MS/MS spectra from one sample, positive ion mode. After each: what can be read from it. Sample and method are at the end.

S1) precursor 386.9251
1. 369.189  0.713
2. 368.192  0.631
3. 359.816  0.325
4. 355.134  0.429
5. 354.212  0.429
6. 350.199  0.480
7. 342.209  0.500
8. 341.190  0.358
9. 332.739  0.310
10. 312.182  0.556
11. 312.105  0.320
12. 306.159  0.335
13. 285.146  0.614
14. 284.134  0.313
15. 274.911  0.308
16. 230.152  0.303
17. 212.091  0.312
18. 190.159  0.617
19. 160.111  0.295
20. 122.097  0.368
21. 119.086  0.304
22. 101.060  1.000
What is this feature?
Best ion formula, uncertain: C11H13Cl4NaO3P+. Retention 0.8 min.

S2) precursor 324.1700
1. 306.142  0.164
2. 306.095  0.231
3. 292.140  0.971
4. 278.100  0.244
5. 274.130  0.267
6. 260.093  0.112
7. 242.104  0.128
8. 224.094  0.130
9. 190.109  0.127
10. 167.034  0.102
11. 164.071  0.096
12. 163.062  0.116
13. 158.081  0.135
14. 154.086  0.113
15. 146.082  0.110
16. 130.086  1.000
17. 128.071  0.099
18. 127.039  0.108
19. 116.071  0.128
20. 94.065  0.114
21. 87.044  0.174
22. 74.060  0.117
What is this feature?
Low-mass fragments fit 158.081 C7H12NO3+, 154.086 C8H12NO2+, 130.086 C6H12NO2+, 116.071 C5H10NO2+, 94.065 C6H8N+, 87.044 C4H7O2+, 74.060 C3H8NO+. Retention 1.1 min.

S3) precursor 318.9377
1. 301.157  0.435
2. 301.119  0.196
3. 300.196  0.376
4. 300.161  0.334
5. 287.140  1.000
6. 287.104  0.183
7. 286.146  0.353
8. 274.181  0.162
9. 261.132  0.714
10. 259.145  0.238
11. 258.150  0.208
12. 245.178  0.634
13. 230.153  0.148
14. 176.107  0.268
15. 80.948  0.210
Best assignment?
Reads as inorganic or metal-containing ion. A better scan would help confirm this. (p = 0.78). Retention 0.8 min.

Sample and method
Source given for the study: environmental samples
Mass spectrometer: Q Exactive
Preparation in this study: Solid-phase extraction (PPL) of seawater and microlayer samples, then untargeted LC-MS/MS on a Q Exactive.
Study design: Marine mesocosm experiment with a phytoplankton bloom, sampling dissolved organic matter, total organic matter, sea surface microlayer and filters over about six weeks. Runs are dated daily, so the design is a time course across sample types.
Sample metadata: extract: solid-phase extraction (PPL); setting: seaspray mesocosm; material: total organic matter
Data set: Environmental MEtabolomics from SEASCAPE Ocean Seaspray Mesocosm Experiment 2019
